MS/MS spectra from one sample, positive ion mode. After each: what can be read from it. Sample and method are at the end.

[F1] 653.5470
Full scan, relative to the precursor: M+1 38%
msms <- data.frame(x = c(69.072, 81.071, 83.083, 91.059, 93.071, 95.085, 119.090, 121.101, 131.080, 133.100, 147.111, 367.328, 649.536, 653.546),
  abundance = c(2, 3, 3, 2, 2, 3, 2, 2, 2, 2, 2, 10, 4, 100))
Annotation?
Low-mass fragments fit 121.101 C9H13+, 93.071 C7H9+, 81.071 C6H9+. Elutes at 3.3 min.

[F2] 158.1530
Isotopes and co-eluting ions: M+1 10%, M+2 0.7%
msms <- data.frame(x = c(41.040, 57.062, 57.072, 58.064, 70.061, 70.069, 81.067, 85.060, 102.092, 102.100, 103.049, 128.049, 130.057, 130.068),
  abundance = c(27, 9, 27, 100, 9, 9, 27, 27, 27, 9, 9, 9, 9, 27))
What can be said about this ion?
[M+H]+ of C9H19NO; best candidate, uncertain: 2,2,6,6-Tetramethyl-4-piperidinol, CC1(C)CC(O)CC(C)(C)N1. A better scan would help confirm this. Estimated probability 0.57. Elutes at 3.3 min.
Possible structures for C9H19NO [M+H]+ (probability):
  0.57 2,2,6,6-Tetramethyl-4-piperidinol, CC1(C)CC(O)CC(C)(C)N1
  0.03 2,2,5,6-tetramethylpiperidin-4-ol, CC1NC(C)(C)CC(O)C1C
  0.40 other
Assigned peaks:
  41.040: C3H5+
  58.064: C3H8N+
  102.092: C5H12NO+ (C4H8 lost)

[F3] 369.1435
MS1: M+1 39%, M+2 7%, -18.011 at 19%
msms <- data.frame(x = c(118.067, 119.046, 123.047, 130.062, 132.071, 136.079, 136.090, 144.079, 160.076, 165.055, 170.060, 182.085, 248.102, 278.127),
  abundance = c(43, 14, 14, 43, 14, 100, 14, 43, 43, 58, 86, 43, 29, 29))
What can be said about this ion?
C20H21N2O5+; most likely C20H20N2O5 as [M+H]+. No structure assigned. Estimated probability 0.81. Elutes at 3.3 min.
Possible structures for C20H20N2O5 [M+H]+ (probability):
  0.26 O=C(O)C(Cc1ccc(O)cc1)NC(Cc1c[nH]c2ccccc12)C(=O)O
  0.04 O=C(NC(Cc1ccc(O)cc1)C(=O)O)C(O)Cc1c[nH]c2ccccc12 (in silico)
  0.70 other
Assigned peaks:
  119.046: C3H7N2O3+
  144.079: C10H10N+
  160.076: C10H10NO+
  165.055: C9H9O3+
  170.060: C11H8NO+

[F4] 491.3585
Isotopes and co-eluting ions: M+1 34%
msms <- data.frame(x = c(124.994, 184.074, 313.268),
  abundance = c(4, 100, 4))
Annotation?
Ion formula probably C25H52N2O5P+. Another ion of the same compound would help confirm this. Estimated probability 0.69. Elutes at 3.3 min.

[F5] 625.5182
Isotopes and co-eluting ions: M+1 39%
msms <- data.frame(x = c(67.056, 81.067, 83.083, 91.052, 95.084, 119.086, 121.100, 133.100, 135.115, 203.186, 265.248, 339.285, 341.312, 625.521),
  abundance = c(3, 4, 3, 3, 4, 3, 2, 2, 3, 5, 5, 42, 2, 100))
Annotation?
Ion formula probably C41H69O4+. Elutes at 3.3 min.

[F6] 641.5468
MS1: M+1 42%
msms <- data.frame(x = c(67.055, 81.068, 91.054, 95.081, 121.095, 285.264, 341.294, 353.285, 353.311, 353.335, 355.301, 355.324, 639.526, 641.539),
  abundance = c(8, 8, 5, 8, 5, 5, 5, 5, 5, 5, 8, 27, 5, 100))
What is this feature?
Low-mass fragments fit 67.055 C5H7+. Elutes at 3.3 min.

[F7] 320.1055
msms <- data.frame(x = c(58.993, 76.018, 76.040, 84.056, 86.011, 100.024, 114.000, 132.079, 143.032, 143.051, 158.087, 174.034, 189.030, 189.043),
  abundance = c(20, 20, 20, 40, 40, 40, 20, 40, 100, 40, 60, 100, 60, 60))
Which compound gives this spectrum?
C15H18N3O3S+; most likely C15H17N3O3S as [M+H]+. No structure assigned. A better scan would help confirm this. Estimated probability 0.80. Elutes at 3.3 min.
Possible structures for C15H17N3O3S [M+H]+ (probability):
  0.18 O=C(O)CNC(=O)C1CSC(Cc2c[nH]c3ccccc23)N1 (in silico)
  0.82 other
Assigned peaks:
  76.040: C2H6NO2+
  84.056: C3H6N3+
  114.000: C4H4NOS+
  132.079: C9H10N+
  189.030: C9H5N2O3+

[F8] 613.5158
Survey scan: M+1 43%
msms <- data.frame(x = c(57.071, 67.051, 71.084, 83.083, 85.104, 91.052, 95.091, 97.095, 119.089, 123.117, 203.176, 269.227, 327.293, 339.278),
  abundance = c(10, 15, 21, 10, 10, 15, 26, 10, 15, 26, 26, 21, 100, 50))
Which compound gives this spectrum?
Low-mass fragments fit 123.117 C9H15+, 71.084 C5H11+, 57.071 C4H9+. Elutes at 3.3 min.

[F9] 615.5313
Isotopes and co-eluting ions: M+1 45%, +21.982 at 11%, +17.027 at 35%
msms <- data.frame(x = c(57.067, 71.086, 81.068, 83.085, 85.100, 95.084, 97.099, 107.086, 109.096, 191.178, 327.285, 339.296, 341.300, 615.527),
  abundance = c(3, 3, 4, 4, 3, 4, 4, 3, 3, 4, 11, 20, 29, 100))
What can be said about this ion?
Low-mass fragments fit 107.086 C8H11+, 85.100 C6H13+, 83.085 C6H11+, 71.086 C5H11+. Elutes at 3.3 min.

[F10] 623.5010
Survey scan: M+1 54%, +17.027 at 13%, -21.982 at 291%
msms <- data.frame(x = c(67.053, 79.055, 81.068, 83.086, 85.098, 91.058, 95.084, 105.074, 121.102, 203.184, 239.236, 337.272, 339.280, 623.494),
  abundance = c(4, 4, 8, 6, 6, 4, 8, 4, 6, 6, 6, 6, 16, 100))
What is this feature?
Low-mass fragments fit 121.102 C9H13+, 83.086 C6H11+, 79.055 C6H7+. Elutes at 3.3 min.

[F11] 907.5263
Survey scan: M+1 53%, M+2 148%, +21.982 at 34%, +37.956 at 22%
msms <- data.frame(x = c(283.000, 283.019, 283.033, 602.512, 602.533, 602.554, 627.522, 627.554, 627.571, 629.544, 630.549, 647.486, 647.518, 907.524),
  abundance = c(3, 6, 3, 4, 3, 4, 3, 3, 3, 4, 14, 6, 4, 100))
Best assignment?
A weak lead: PI 38:5, C47H81O13P, [M+Na]+. Another ion of the same compound would help confirm this. Estimated probability 0.63. Elutes at 3.3 min.

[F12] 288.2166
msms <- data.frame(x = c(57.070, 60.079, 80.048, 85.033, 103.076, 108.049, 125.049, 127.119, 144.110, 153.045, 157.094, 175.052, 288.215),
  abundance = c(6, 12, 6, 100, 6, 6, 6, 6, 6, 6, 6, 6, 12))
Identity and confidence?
Composition C15H30NO4+; not identified further. A better scan would help confirm this. Some main peaks are unassigned, so the spectrum may be mixed. Elutes at 3.3 min.

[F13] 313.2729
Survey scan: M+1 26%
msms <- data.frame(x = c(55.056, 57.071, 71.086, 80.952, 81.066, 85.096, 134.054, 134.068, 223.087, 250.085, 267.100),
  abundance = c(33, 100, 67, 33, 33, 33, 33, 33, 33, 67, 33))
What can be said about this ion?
Ion formula probably C19H37O3+. Some main peaks are unassigned, so the spectrum may be mixed. Elutes at 3.3 min.

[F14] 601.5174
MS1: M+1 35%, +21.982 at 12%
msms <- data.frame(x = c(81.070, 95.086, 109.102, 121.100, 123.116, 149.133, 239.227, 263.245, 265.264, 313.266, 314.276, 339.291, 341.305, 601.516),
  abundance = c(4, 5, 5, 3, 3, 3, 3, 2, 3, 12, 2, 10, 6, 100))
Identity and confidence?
Ion formula probably C39H69O4+. The call may need more than this one scan. Estimated probability 0.50. Elutes at 3.3 min.
Assigned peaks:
  81.070: C6H9+
  95.086: C7H11+
  109.102: C8H13+
  121.100: C9H13+
  123.116: C9H15+
  149.133: C11H17+
  339.291: C21H39O3+
  341.305: C21H41O3+
  601.516: C39H69O4+ precursor

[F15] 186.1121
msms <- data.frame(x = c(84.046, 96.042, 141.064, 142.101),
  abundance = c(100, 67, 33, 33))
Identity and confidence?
Ion formula probably C9H16NO3+. Some main peaks are unassigned, so the spectrum may be mixed. The spectrum may be mixed. Elutes at 3.3 min.

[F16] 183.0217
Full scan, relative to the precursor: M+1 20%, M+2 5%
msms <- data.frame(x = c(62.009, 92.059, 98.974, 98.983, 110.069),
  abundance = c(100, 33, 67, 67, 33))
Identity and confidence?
Ion formula probably C10H8KO+. Another ion of the same compound would help confirm this. Some main peaks are unassigned, so the spectrum may be mixed. Elutes at 3.3 min.

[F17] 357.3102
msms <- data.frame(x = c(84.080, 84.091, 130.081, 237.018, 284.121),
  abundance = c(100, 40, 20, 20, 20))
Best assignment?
Likely Lys-C14:0, CCCCCCCCCCCCCC(=O)NC(CCCCN)C(=O)O or a close isomer (C20H40N2O3, [M+H]+). Estimated probability 0.81. Elutes at 3.3 min.
Possible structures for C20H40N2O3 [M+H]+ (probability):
  0.30 N6-myristoyl lysine, CCCCCCCCCCCCCC(=O)NCCCCC(N)C(=O)O
  0.27 Lys-C14:0, CCCCCCCCCCCCCC(=O)NC(CCCCN)C(=O)O
  0.43 other
Assigned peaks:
  84.080: C5H10N+

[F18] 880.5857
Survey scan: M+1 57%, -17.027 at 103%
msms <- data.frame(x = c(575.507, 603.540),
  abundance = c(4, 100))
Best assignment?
Ion formula probably C45H87NO13P+. A better scan would help confirm this. Estimated probability 0.70. Elutes at 3.3 min.
Assigned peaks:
  575.507: C37H67O4+

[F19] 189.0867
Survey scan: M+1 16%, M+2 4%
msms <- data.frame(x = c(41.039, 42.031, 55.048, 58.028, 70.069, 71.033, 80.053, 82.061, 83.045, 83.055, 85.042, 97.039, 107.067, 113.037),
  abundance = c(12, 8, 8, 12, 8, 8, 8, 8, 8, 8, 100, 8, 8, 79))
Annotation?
Ion formula probably C7H13N2O4+. Some main peaks are unassigned, so the spectrum may be mixed. Elutes at 3.3 min.

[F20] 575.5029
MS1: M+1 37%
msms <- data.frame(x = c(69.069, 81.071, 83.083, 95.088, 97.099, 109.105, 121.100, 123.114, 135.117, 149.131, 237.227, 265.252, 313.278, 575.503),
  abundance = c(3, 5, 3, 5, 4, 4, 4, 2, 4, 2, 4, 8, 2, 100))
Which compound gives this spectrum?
Ion formula probably C37H67O4+. The call may need more than this one scan. Elutes at 3.3 min.

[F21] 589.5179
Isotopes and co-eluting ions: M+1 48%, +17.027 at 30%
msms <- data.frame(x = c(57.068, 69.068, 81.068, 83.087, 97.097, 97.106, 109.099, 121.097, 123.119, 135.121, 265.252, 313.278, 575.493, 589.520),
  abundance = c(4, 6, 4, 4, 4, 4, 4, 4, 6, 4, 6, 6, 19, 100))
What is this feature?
Ion formula probably C38H69O4+. The call may need more than this one scan. Elutes at 3.3 min.

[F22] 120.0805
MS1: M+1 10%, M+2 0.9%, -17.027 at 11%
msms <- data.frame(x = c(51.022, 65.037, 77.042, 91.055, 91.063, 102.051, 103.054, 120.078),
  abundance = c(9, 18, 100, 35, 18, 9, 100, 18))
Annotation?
Composition C8H10N+; not identified further. A better scan would help confirm this. Estimated probability 0.98. Elutes at 3.3 min.
Assigned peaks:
  51.022: C4H3+ (C4H7N lost)
  91.055: C7H7+ (CH3N lost)
  103.054: C8H7+ (NH3 lost)

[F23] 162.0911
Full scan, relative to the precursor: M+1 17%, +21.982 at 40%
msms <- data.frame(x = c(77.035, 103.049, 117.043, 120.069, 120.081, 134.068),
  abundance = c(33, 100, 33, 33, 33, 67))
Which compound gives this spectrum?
Composition C10H12NO+; not identified further. Some main peaks are unassigned, so the spectrum may be mixed. Elutes at 3.3 min.

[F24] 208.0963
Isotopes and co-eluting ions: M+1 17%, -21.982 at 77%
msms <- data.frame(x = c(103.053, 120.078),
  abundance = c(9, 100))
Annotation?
Composition C11H14NO3+; not identified further. Elutes at 3.4 min.

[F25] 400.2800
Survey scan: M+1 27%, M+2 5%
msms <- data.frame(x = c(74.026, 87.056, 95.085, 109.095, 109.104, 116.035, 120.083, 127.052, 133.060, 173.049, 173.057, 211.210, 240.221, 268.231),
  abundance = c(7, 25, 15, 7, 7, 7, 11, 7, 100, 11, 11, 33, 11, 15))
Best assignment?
Tentatively CCCCCCCCCCCCCC(=O)NCC(=O)NC(CC(N)=O)C(=O)O or a related isomer (C20H37N3O5, [M+H]+). Estimated probability 0.65. Elutes at 3.4 min.
Possible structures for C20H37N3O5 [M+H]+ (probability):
  0.65 CCCCCCCCCCCCCC(=O)NCC(=O)NC(CC(N)=O)C(=O)O
  0.35 other
Assigned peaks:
  87.056: C3H7N2O+
  95.085: C7H11+
  116.035: C4H6NO3+
  133.060: C4H9N2O3+
  173.057: C6H9N2O4+

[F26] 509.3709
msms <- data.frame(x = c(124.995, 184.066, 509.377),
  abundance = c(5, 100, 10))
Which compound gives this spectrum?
Ion formula probably C25H54N2O6P+. A better scan would help confirm this. Elutes at 3.4 min.

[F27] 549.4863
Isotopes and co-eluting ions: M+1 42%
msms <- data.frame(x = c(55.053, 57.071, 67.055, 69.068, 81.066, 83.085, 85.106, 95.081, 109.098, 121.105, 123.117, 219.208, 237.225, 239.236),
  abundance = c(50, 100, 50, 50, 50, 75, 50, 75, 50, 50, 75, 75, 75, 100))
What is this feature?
C35H65O4+; most likely C35H66O5 as [M+H-H2O]+. No structure assigned. Elutes at 3.4 min.

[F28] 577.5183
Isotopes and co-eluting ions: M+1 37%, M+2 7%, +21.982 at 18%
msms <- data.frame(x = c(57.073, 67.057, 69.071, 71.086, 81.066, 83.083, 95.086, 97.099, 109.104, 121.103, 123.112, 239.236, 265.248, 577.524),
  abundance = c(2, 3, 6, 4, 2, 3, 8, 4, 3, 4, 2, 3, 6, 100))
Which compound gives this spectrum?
Ion formula probably C37H69O4+. Elutes at 3.4 min.

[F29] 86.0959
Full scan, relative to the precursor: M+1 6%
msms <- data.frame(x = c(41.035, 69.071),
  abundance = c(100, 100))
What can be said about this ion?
Composition C5H12N+; not identified further. Estimated probability 1.00. Elutes at 3.4 min.
Assigned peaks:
  69.071: C5H9+ (NH3 lost)

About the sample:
Species: Homo sapiens
Instrument: ABI Sciex 6600 TripleTOF
Study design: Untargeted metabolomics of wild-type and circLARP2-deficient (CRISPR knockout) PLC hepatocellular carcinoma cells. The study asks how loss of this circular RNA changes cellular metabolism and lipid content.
Material: Cultured cells
Strain: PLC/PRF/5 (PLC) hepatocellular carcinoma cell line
Genotype: wild type
Sample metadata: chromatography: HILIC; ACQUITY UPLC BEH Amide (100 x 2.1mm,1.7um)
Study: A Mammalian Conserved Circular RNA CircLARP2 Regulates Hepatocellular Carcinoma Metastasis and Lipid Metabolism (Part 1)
